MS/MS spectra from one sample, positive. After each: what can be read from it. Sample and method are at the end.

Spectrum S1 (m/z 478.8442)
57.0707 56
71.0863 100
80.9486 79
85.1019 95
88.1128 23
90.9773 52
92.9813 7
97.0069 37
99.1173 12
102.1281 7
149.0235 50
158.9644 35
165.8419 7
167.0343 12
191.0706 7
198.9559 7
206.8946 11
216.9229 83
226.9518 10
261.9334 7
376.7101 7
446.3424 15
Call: Likely salt cluster ion: C5H5O10Cl2Na8+. Confidence 0.62. The spectrum may be mixed. Observed at 7.5 min. Collision energy 27.5.

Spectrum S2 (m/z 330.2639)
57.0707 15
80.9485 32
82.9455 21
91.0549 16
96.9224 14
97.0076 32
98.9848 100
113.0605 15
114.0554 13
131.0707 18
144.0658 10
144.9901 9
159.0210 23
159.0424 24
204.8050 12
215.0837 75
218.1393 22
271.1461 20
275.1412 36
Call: Ion formula probably C18H36NO4+. The call may need more than this one scan. Some main peaks are unassigned, so the spectrum may be mixed. The spectrum may be mixed. Observed at 1.1 min. Collision energy 27.5.

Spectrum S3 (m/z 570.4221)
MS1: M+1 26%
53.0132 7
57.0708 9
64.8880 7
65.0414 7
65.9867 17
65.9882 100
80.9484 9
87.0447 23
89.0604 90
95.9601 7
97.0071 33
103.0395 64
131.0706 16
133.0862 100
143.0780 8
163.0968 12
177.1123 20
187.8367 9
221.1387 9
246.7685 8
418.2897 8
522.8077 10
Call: C28H60NO10+; most likely C28H56O10 as [M+NH4]+. No structure assigned. Class: Carboxylic acids and derivatives. This scan alone may not settle the call. Confidence 0.92. Observed at 1.9 min. Collision energy 27.5.
Candidates for C28H56O10 [M+NH4]+, with the chance of each: 0.10 CCCCCCCCCCCCOC(=O)COCCOCCOCCOCCOCCOCCOCCO (in silico) | 0.05 CCCCCCCCCCCCOCCOCCOCCOCCOCCOCCOCCOCC(=O)O | 0.85 something else
Peak assignments: 221.1387 C10H21O5+ | 177.1123 C8H17O4+ | 163.0968 C7H15O4+ | 133.0862 C6H13O3+ | 131.0706 C6H11O3+ | 103.0395 C4H7O3+ | 89.0604 C4H9O2+ | 87.0447 C4H7O2+ | 57.0708 C4H9+

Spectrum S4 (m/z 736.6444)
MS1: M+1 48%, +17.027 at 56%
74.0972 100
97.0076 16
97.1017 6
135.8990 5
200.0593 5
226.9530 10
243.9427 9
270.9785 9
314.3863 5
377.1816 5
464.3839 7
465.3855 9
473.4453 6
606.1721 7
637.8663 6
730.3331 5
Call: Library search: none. No formula scored well. Small ions: 97.1017 C7H13+, 74.0972 C4H12N+. Observed at 15.3 min. Collision energy 27.5.

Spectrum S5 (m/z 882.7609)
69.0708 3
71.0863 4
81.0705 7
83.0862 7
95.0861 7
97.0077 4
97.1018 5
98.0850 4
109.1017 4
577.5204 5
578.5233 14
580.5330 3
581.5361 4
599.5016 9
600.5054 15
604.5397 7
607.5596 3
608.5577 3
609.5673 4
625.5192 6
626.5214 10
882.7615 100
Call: Ion formula C55H102NaO6+; adduct and structure open. The selected precursor is its M+1 isotope peak. Observed at 22.6 min. Collision energy 27.5.

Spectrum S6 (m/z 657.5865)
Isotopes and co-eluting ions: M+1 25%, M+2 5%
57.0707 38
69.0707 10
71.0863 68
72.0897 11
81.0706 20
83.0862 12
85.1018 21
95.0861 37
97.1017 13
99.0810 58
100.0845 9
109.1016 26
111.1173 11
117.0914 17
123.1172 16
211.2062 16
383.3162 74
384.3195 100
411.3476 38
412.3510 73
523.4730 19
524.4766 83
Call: Ion formula C39H78NO6+; adduct and structure open. Class: Glycerolipids. The selected precursor is its M+1 isotope peak. Confidence 0.96. Observed at 15.1 min. Collision energy 27.5.

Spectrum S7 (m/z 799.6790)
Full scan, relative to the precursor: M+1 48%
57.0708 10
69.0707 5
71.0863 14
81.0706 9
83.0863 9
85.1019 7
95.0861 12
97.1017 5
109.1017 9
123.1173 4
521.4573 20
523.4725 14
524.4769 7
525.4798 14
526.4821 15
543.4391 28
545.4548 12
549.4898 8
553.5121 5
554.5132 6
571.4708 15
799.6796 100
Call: Ion formula probably C49H92NaO6+. Observed at 21.0 min. Collision energy 27.5.
Peak assignments: 799.6796 C49H92NaO6+ precursor | 571.4708 C35H64NaO4+ | 549.4898 C35H65O4+ | 545.4548 C33H62NaO4+ | 543.4391 C33H60NaO4+ | 123.1173 C9H15+ | 109.1017 C8H13+ | 97.1017 C7H13+ | 95.0861 C7H11+ | 85.1019 C6H13+ | 83.0863 C6H11+ | 81.0706 C6H9+ | 71.0863 C5H11+ | 69.0707 C5H9+ | 57.0708 C4H9+

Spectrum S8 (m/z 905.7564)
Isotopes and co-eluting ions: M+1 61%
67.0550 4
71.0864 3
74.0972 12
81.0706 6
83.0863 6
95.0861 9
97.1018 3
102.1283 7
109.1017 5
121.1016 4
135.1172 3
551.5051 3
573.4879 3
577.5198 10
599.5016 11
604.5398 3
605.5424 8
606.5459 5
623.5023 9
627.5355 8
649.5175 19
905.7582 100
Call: C57H102NaO6+; most likely C57H102O6 as [M+Na]+. No structure assigned. Class: Glycerolipids. This scan alone may not settle the call. Confidence 0.88. Observed at 21.0 min. Collision energy 27.5.
Peak assignments: 905.7582 C57H102NaO6+ precursor | 649.5175 C41H70NaO4+ | 623.5023 C39H68NaO4+ | 599.5016 C37H68NaO4+ | 135.1172 C10H15+ | 121.1016 C9H13+ | 109.1017 C8H13+ | 97.1018 C7H13+ | 95.0861 C7H11+ | 83.0863 C6H11+ | 81.0706 C6H9+ | 71.0864 C5H11+ | 67.0550 C5H7+

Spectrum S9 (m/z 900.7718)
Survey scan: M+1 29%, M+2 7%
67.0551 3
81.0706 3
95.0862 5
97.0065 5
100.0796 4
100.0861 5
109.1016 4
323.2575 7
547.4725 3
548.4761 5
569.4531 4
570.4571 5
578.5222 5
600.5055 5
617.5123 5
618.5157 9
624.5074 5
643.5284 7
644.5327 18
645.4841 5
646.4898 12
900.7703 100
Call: Ion formula probably C55H104NaO7+. The selected precursor is its M+1 isotope peak. Observed at 18.0 min. Collision energy 27.5.

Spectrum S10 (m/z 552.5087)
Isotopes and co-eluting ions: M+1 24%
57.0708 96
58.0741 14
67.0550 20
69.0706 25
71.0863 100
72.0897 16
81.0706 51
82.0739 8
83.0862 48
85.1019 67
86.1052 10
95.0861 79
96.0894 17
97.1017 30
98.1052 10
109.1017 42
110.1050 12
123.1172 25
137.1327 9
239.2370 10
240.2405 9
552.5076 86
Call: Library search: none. No formula scored well. Small ions: 137.1327 C10H17+, 123.1172 C9H15+, 109.1017 C8H13+, 97.1017 C7H13+, 95.0861 C7H11+, 85.1019 C6H13+, 83.0862 C6H11+, 81.0706 C6H9+, 71.0863 C5H11+, 69.0706 C5H9+, 67.0550 C5H7+. Observed at 20.6 min. Collision energy 27.5.

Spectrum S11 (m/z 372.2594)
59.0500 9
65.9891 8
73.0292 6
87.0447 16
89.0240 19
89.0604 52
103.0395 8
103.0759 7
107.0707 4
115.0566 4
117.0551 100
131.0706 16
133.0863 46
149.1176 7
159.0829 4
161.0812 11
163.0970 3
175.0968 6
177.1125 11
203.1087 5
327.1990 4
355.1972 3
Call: C16H38NO8+; most likely C16H34O8 as [M+NH4]+. No structure assigned. Confidence 0.88. The spectrum may be mixed. Observed at 0.8 min. Collision energy 27.5.
Peak assignments: 177.1125 C8H17O4+ (C8H21NO4 lost) | 175.0968 C8H15O4+ (C8H23NO4 lost) | 161.0812 C7H13O4+ | 149.1176 C7H17O3+ | 133.0863 C6H13O3+ | 131.0706 C6H11O3+ | 117.0551 C5H9O3+ | 103.0759 C5H11O2+ | 103.0395 C4H7O3+ | 89.0604 C4H9O2+ | 89.0240 C3H5O3+ | 87.0447 C4H7O2+ | 73.0292 C3H5O2+ | 59.0500 C3H7O+

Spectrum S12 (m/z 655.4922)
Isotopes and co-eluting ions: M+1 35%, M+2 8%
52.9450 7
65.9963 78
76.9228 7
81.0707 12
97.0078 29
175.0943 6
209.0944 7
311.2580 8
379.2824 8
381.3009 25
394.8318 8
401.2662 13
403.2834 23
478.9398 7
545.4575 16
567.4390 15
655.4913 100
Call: Ion formula probably C39H68NaO6+. Another ion of the same compound would help confirm this. Observed at 11.6 min. Collision energy 27.5.

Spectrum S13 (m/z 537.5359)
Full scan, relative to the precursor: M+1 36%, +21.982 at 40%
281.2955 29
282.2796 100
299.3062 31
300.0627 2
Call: Likely N-[2-(hexadecanoylamino)ethyl]hexadecanamide, CCCCCCCCCCCCCCCC(=O)NCCNC(=O)CCCCCCCCCCCCCCC or a close isomer (C34H68N2O2, [M+H]+). Class: Fatty Acyls. Confidence 0.73. Observed at 12.7 min. Collision energy 27.5.
Candidates for C34H68N2O2 [M+H]+, with the chance of each: 0.73 N-[2-(hexadecanoylamino)ethyl]hexadecanamide, CCCCCCCCCCCCCCCC(=O)NCCNC(=O)CCCCCCCCCCCCCCC | 0.04 2-hexyl-N-[2-(2-hexyldecanoylamino)ethyl]decanamide, CCCCCCCCC(CCCCCC)C(=O)NCCNC(=O)C(CCCCCC)CCCCCCCC | 0.23 something else
Peak assignments: 299.3062 C18H39N2O+ | 282.2796 C18H36NO+ | 281.2955 C18H37N2+

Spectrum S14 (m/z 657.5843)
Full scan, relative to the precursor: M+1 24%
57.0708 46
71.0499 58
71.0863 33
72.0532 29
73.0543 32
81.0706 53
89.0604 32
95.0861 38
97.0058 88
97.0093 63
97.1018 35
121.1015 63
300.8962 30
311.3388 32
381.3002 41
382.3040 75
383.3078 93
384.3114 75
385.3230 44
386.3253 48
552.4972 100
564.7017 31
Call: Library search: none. No formula scored well. Small ions: 121.1015 C9H13+, 97.1018 C7H13+, 95.0861 C7H11+, 89.0604 C4H9O2+, 81.0706 C6H9+, 71.0863 C5H11+, 71.0499 C4H7O+. Observed at 14.2 min. Collision energy 27.5.

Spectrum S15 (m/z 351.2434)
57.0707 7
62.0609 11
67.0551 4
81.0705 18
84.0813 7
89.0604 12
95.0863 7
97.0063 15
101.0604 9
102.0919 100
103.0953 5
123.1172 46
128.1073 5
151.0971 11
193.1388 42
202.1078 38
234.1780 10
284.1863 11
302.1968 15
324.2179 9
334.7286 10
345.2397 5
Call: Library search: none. No formula scored well. Small ions: 151.0971 C6H15O4+, 128.1073 C7H14NO+, 123.1172 C9H15+, 102.0919 C5H12NO+, 101.0604 C5H9O2+, 95.0863 C7H11+, 89.0604 C4H9O2+, 84.0813 C5H10N+, 81.0705 C6H9+, 62.0609 C2H8NO+. The spectrum may be mixed. Observed at 32.4 min. Collision energy 27.5.

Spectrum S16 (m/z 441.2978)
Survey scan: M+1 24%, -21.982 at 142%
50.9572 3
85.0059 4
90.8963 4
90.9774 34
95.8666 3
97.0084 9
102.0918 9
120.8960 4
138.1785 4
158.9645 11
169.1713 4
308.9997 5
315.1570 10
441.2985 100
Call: Ion formula C26H42NaO4+; adduct and structure open. Observed at 5.6 min. Collision energy 27.5.

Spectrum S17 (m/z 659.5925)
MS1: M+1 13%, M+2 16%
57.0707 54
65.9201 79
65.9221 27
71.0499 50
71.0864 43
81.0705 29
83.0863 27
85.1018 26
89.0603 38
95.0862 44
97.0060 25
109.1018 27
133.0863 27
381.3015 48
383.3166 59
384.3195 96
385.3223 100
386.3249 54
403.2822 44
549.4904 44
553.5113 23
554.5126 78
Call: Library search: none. No formula scored well. Small ions: 133.0863 C6H13O3+, 109.1018 C8H13+, 95.0862 C7H11+, 89.0603 C4H9O2+, 85.1018 C6H13+, 83.0863 C6H11+, 81.0705 C6H9+, 71.0864 C5H11+, 71.0499 C4H7O+. Observed at 15.5 min. Collision energy 27.5.

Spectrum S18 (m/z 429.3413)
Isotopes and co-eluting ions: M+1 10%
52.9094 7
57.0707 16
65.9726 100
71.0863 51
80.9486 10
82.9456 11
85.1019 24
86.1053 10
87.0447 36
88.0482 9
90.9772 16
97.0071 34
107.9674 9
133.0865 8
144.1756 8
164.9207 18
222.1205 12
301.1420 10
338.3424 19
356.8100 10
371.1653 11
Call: Ion formula C24H46NO5+; adduct and structure open. The selected precursor is its M+1 isotope peak. Observed at 3.7 min. Collision energy 27.5.

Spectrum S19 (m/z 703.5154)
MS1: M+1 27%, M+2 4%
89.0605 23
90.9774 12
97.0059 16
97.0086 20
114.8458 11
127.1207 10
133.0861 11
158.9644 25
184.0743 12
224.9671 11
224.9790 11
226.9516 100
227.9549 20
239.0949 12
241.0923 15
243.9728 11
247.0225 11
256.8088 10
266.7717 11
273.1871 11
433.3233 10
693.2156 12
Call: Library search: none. No formula scored well. Small ions: 133.0861 C6H13O3+, 89.0605 C4H9O2+. Observed at 13.8 min. Collision energy 27.5.

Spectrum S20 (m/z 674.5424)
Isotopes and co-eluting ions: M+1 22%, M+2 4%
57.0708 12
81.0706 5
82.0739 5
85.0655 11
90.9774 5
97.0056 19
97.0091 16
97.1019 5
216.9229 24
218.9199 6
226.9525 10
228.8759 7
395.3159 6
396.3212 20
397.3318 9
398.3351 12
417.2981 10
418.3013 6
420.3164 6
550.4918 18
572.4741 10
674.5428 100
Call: Ion formula C40H74NaO6+; adduct and structure open. The selected precursor is its M+1 isotope peak. Observed at 14.5 min. Collision energy 27.5.

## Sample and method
Species: Homo sapiens
MS platform: Thermo Q Exactive Orbitrap
Treatment: adipogenic differentiation cocktail
Extract: hexane phase
Method: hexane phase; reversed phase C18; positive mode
Material: Adipocyte spheroids
Time: day 19
Strain: TERT-hWA
Project: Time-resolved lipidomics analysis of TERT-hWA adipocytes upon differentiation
